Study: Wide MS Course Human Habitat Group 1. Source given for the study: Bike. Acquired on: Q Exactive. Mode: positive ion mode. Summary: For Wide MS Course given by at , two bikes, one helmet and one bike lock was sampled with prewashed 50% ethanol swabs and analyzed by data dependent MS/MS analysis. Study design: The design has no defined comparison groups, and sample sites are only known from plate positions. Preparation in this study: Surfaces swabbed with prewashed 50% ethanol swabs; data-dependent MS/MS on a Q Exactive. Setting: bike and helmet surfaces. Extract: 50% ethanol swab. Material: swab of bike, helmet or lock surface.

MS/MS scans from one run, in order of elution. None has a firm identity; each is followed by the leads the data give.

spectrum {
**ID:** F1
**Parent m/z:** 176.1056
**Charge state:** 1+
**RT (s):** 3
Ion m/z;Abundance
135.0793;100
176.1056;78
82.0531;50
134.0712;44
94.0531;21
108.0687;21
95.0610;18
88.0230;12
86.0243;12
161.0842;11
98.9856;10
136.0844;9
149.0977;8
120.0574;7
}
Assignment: Low-mass fragments fit 134.0712 C7H8N3+, 86.0243 C3H4NO2+.

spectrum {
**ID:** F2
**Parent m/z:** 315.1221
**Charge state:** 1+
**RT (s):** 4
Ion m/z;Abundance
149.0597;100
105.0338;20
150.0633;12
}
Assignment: Likely Diethylene glycol dibenzoate, O=C(OCCOCCOC(=O)c1ccccc1)c1ccccc1 or a close isomer (C18H18O5, [M+H]+).
Peak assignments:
- m/z 149.0597 C9H9O2+ loss of C9H10O3
- m/z 105.0338 C7H5O+
Structure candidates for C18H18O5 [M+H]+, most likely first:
- Diethylene glycol dibenzoate, O=C(OCCOCCOC(=O)c1ccccc1)c1ccccc1 (42%)
- not listed (58%)

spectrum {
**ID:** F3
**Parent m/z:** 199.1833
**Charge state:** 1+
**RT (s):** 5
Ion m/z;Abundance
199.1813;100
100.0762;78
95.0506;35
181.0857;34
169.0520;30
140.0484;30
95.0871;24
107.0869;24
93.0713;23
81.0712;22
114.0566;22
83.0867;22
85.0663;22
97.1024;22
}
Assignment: Unknown.

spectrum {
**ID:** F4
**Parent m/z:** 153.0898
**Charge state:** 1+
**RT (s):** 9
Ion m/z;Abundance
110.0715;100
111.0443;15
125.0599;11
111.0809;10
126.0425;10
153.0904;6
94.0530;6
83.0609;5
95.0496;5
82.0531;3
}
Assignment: Likely formula C9H12O2 ([M+H]+, ion C9H13O2+).

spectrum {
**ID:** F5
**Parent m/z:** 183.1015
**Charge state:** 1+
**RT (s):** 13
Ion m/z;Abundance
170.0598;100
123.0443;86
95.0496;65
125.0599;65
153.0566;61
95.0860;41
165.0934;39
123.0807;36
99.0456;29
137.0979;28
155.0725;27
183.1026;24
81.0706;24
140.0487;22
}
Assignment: Ion formula probably C10H15O3+. The call may need more than this one scan.

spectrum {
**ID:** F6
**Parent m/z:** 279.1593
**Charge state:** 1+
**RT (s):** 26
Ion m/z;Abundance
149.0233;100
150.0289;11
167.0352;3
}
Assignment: Likely formula C16H22O4 ([M+H]+, ion C16H23O4+). Likely class: Benzene and substituted derivatives. A better scan would help confirm this.
Peak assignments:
- m/z 149.0233 C8H5O3+ loss of C8H18O
Structure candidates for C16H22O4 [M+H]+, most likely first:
- Dibutyl phthalate, CCCCOC(=O)c1ccccc1C(=O)OCCCC (24%)
- Octyl hydrogen phthalate, CCCCCCCCOC(=O)c1ccccc1C(=O)O (3%)
- Diisobutyl phthalate, CC(C)COC(=O)c1ccccc1C(=O)OCC(C)C (3%)
- not listed (70%)

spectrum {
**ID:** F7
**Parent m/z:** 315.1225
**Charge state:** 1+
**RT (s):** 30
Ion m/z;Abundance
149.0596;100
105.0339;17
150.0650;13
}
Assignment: Likely Diethylene glycol dibenzoate, O=C(OCCOCCOC(=O)c1ccccc1)c1ccccc1 or a close isomer (C18H18O5, [M+H]+).
Peak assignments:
- m/z 149.0596 C9H9O2+ loss of C9H10O3
- m/z 105.0339 C7H5O+
Structure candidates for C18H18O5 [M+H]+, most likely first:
- Diethylene glycol dibenzoate, O=C(OCCOCCOC(=O)c1ccccc1)c1ccccc1 (42%)
- not listed (58%)

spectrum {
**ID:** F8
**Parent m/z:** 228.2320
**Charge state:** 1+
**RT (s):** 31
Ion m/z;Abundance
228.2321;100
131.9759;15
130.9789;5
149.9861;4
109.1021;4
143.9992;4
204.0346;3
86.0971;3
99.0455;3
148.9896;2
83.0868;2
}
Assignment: Ion formula probably C14H30NO+. A better scan would help confirm this.
